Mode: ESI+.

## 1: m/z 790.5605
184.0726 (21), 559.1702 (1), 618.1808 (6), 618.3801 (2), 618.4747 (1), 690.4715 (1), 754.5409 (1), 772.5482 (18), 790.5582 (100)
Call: Tentative composition C42H81NO10P+. Class: Glycerophospholipids. Confidence 0.90. Eluted at 215 s.
Annotated peaks: m/z 184.0726 C5H15NO4P+; m/z 618.3801 C31H57NO9P+ (C11H24O lost); m/z 690.4715 C36H69NO9P+ (C6H12O lost); m/z 754.5409 C42H77NO8P+ (2 H2O lost); m/z 772.5482 C42H79NO9P+ (H2O lost); m/z 790.5582 C42H81NO10P+ (precursor)

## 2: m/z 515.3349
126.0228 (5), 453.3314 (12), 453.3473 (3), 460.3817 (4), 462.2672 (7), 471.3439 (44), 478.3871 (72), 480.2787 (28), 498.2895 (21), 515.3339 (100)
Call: Tentative composition C29H48NaO6+. A better scan would help confirm this. Eluted at 214 s.

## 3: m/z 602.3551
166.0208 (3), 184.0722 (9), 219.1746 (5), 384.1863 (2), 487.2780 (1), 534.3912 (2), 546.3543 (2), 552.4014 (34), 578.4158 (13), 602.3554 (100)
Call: Ion formula C34H49N3NaO5+; adduct and structure open. A better scan would help confirm this. Eluted at 194 s.

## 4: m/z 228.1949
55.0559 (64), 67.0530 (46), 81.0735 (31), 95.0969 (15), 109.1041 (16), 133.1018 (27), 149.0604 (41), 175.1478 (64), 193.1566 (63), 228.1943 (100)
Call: Tentative composition C13H26NO2+. Eluted at 201 s.

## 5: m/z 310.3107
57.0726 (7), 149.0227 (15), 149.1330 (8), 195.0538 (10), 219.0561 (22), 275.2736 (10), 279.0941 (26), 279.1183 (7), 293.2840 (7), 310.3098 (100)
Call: Ion formula C20H40NO+; adduct and structure open. A better scan would help confirm this. Eluted at 216 s.

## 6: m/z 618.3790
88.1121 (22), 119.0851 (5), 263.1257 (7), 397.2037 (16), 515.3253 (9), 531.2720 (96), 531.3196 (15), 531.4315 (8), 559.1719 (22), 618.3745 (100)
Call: By mass alone: 119.0851 C9H11+, 88.1121 C5H14N+. No formula scored well. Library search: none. Eluted at 215 s.

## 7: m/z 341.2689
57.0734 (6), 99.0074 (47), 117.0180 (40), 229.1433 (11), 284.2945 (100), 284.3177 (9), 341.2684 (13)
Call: Likely formula C20H36O4 ([M+H]+, ion C20H37O4+). Eluted at 211 s.

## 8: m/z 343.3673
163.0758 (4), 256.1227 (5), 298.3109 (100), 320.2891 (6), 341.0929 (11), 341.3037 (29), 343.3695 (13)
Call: Candidate ion formulas, none certain: C21H47N2O+, score 0.12. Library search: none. Eluted at 224 s.

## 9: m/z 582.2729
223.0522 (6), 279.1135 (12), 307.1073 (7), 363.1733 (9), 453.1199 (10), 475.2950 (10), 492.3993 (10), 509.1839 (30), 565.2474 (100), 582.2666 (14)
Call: Tentative composition C29H46NO7P2+. Confidence 0.59. Eluted at 212 s.
Annotated peaks: m/z 223.0522 C11H12O3P+; m/z 363.1733 C20H28O4P+; m/z 453.1199 C21H27O7P2+ (C8H19N lost); m/z 475.2950 C28H44O4P+ (CH2NO3P lost); m/z 509.1839 C25H35O7P2+ (C4H11N lost); m/z 565.2474 C29H43O7P2+ (NH3 lost)

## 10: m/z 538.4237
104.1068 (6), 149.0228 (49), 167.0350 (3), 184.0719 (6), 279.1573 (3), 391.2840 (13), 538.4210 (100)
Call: Candidate ion formulas, none certain: C28H61NO6P+, score 0.60. If right, neutral C28H60NO6P, [M+H]+. Under C28H61NO6P+: assigned ions: 184.0719 C5H15NO4P+, 104.1068 C5H14NO+. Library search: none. Eluted at 227 s.

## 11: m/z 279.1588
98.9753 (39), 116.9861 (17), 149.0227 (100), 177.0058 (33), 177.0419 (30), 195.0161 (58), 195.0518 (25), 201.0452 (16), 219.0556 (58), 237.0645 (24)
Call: Likely formula C16H22O4 ([M+H]+, ion C16H23O4+). Much of the strong signal is not assigned to this ion. Eluted at 229 s.

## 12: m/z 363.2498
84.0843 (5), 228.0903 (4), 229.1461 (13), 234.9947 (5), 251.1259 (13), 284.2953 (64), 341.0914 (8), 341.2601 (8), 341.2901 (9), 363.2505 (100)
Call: Ion formula C20H36NaO4+; adduct and structure open. This ion alone may not settle the call. Eluted at 211 s.

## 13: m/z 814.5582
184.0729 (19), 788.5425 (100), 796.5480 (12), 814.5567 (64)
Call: Probably PC 36:4;O2, C44H80NO10P, as [M+H]+. Confidence 0.71. Eluted at 228 s.
Annotated peaks: m/z 184.0729 C5H15NO4P+; m/z 788.5425 C42H79NO10P+ (C2H2 lost); m/z 796.5480 C44H79NO9P+ (H2O lost); m/z 814.5567 C44H81NO10P+ (precursor)

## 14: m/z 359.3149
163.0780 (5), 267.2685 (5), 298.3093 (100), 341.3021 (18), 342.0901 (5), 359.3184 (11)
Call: Ion formula C21H43O4+; adduct and structure open. Eluted at 224 s.

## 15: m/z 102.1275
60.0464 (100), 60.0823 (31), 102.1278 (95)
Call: Tentative composition C6H16N+. Eluted at 219 s.

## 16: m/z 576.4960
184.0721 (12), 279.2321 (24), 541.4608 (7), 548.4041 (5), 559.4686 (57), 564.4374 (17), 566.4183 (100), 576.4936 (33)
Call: Tentative composition C36H66NO4+. A better scan would help confirm this. Eluted at 233 s.

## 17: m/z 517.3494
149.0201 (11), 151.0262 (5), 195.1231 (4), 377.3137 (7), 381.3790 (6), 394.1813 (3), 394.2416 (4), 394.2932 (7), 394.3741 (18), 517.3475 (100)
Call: Tentative composition C29H50NaO6+. This ion alone may not settle the call. Eluted at 235 s.

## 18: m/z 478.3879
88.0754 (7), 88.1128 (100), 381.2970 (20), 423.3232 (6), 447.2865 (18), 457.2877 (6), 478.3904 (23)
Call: Tentative composition C29H52NO4+. A better scan would help confirm this. Confidence 0.83. Eluted at 225 s.
Annotated peaks: m/z 88.0754 C4H10NO+; m/z 88.1128 C5H14N+; m/z 381.2970 C23H41O4+ (C6H11N lost); m/z 478.3904 C29H52NO4+ (precursor)

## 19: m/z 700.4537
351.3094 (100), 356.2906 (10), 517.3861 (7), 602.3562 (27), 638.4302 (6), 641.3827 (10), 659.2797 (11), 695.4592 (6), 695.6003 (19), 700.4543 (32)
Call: Probably PC 27:1;O, C35H68NO9P, as [M+Na]+. A better scan would help confirm this. Confidence 0.78. Eluted at 195 s.
Annotated peaks: m/z 356.2906 C22H39NNaO+; m/z 641.3827 C32H59NaO9P+ (C3H9N lost); m/z 700.4543 C35H68NNaO9P+ (precursor)

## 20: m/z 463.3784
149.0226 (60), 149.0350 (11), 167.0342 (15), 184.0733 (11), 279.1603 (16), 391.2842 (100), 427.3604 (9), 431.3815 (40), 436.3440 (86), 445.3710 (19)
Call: Likely formula C29H50O4 ([M+H]+, ion C29H51O4+). Confidence 0.77. Eluted at 204 s.
Annotated peaks: m/z 149.0226 C8H5O3+; m/z 167.0342 C8H7O4+; m/z 184.0733 C9H12O4+•; m/z 279.1603 C16H23O4+ (C13H28 lost); m/z 391.2842 C24H39O4+ (C5H12 lost)

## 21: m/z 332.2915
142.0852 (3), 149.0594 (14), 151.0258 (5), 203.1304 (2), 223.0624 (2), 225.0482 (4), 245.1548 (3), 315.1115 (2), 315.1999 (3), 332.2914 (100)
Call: Tentative composition C20H39NNaO+. A better scan would help confirm this. Eluted at 220 s.

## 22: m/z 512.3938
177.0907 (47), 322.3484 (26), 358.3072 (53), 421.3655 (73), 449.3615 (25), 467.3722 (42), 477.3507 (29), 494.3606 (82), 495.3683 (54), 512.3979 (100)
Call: Tentative composition C29H54NO6+. Confidence 0.81. Eluted at 232 s.
Annotated peaks: m/z 177.0907 C11H13O2+; m/z 322.3484 C22H44N+ (C7H10O6 lost); m/z 421.3655 C27H49O3+ (C2H5NO3 lost); m/z 449.3615 C28H49O4+ (CH5NO2 lost); m/z 467.3722 C28H51O5+ (CH3NO lost); m/z 494.3606 C29H50O6+•; m/z 495.3683 C29H51O6+ (NH3 lost); m/z 512.3979 C29H54NO6+ (precursor)

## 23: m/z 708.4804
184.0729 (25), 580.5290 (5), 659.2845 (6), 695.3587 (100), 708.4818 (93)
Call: Tentative composition C36H71NO10P+. Eluted at 210 s.

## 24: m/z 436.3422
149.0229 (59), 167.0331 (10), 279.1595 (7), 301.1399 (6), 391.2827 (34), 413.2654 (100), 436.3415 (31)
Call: Likely formula C26H42O4 ([M+NH4]+, ion C26H46NO4+). Class: Benzene and substituted derivatives. A better scan would help confirm this. Confidence 0.87. Eluted at 217 s.
Annotated peaks: m/z 149.0229 C8H5O3+; m/z 167.0331 C8H7O4+; m/z 279.1595 C16H23O4+ (C10H23N lost); m/z 391.2827 C24H39O4+ (C2H7N lost); m/z 436.3415 C26H46NO4+ (precursor)

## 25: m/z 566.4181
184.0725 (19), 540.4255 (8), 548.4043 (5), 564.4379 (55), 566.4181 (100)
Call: Tentative composition C29H61NO7P+. Eluted at 233 s.

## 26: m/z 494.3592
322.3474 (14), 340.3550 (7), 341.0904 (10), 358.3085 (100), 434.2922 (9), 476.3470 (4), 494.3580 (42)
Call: A weak lead: LPE O-20:1, C25H52NO6P, [M+H]+. A better scan would help confirm this. Confidence 0.67. Eluted at 232 s.
Annotated peaks: m/z 322.3474 C22H44N+ (C3H9O6P lost); m/z 340.3550 C22H46NO+ (C3H7O5P lost); m/z 358.3085 C24H40NO+ (CH13O5P lost); m/z 476.3470 C25H51NO5P+ (H2O lost); m/z 494.3580 C25H53NO6P+ (precursor)

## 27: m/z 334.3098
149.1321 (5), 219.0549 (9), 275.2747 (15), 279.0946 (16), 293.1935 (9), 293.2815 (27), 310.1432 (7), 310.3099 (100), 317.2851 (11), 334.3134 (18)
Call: Tentative composition C22H40NO+. A better scan would help confirm this. Eluted at 216 s.

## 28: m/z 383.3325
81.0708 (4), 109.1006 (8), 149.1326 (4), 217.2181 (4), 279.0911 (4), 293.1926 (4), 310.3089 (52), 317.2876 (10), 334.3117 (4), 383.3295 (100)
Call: By mass alone: 149.1326 C11H17+, 109.1006 C8H13+, 81.0708 C6H9+. No formula scored well. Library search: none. Eluted at 216 s.

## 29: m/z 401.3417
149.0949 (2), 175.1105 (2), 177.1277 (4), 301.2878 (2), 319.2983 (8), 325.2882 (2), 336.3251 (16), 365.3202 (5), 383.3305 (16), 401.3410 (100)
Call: Ion formula C27H45O2+; adduct and structure open. Class: Steroids and steroid derivatives. Confidence 1.00. Eluted at 230 s.
Annotated peaks: m/z 149.0949 C10H13O+; m/z 175.1105 C12H15O+; m/z 177.1277 C12H17O+; m/z 301.2878 C22H37+ (C5H8O2 lost); m/z 319.2983 C22H39O+ (C5H6O lost); m/z 325.2882 C24H37+ (C3H8O2 lost); m/z 365.3202 C27H41+ (2 H2O lost); m/z 383.3305 C27H43O+ (H2O lost); m/z 401.3410 C27H45O2+ (precursor)

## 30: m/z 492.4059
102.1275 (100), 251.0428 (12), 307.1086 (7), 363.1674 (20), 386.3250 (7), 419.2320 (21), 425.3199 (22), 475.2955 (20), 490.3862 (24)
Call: Tentative composition C30H54NO4+. A better scan would help confirm this. Eluted at 212 s.

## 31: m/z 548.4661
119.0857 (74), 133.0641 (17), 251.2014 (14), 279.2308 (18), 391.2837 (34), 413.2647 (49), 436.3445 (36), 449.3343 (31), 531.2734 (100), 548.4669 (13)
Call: By mass alone: 119.0857 C9H11+. No formula scored well. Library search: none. Eluted at 217 s.

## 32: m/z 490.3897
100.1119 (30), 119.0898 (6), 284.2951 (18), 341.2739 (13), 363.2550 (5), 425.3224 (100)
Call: Tentative composition C30H52NO4+. A better scan would help confirm this. Much of the strong signal is not assigned to this ion. Eluted at 212 s.

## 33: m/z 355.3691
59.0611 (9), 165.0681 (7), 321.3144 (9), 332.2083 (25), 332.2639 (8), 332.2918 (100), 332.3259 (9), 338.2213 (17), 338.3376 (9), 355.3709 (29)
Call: Tentative composition C22H47N2O+. A better scan would help confirm this. Much of the strong signal is not assigned to this ion. Eluted at 220 s.

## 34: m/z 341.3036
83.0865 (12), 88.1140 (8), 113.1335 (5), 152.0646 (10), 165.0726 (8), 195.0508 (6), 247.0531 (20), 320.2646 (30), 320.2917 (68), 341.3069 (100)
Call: Tentative composition C21H41O3+. This ion alone may not settle the call. Eluted at 224 s.

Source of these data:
Species: Mus musculus
This injection: material: plasma; time: 10 months; treatment: maternal control diet plus BPA
Data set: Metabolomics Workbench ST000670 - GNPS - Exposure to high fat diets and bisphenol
